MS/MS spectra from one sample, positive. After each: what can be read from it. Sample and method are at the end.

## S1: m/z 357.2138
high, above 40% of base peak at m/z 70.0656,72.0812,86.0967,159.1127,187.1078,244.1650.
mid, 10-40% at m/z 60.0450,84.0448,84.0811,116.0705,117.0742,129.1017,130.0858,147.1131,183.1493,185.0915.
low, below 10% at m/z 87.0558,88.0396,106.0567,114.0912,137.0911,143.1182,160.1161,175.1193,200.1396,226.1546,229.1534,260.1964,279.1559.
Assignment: Low-mass fragments fit 147.1131 C6H15N2O2+, 143.1182 C7H15N2O+, 116.0705 C5H10NO2+, 88.0396 C3H6NO2+, 87.0558 C3H7N2O+, 86.0967 C5H12N+, 84.0811 C5H10N+, 84.0448 C4H6NO+, 72.0812 C4H10N+, 70.0656 C4H8N+, 60.0450 C2H6NO+. Commonly read as 86.0967 (leucine or isoleucine immonium), 84.0811 (lysine or pipecolate immonium), 70.0656 (proline immonium), though other structures fit. Retention 8.0 min.

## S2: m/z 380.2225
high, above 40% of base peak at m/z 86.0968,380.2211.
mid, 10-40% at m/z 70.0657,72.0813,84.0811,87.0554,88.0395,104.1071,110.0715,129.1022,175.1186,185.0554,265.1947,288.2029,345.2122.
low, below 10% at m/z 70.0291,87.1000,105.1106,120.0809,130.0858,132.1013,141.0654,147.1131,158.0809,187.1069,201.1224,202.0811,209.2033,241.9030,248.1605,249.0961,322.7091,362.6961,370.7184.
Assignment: Low-mass fragments fit 147.1131 C6H15N2O2+, 129.1022 C6H13N2O+, 110.0715 C5H8N3+, 104.1071 C5H14NO+, 88.0395 C3H6NO2+, 87.0554 C3H7N2O+, 86.0968 C5H12N+, 84.0811 C5H10N+, 72.0813 C4H10N+, 70.0657 C4H8N+, 70.0291 C3H4NO+. Commonly read as 110.0715 (histidine immonium), 104.1071 (choline), 86.0968 (leucine or isoleucine immonium), though other structures fit. Retention 8.1 min.

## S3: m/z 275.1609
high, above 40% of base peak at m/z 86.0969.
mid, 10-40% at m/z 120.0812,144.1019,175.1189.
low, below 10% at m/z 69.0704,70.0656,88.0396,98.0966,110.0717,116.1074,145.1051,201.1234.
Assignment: Low-mass fragments fit 144.1019 C7H14NO2+, 116.1074 C6H14NO+, 98.0966 C6H12N+, 86.0969 C5H12N+, 70.0656 C4H8N+, 69.0704 C5H9+. Commonly read as 86.0969 (leucine or isoleucine immonium), though other structures fit. Tentative formulas, best first: C12H23N2O5+ (score 0.15, explains 68%). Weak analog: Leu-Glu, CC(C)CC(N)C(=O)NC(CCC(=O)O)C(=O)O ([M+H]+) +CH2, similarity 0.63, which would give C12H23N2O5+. Retention 8.1 min.

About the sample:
Species: Pavona decussata
Acquired on: ThermoTM Q-ExactiveTM mass spectrometer
Preparation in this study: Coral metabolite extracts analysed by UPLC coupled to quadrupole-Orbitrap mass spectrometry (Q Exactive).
Run details: material: coral
Dataset: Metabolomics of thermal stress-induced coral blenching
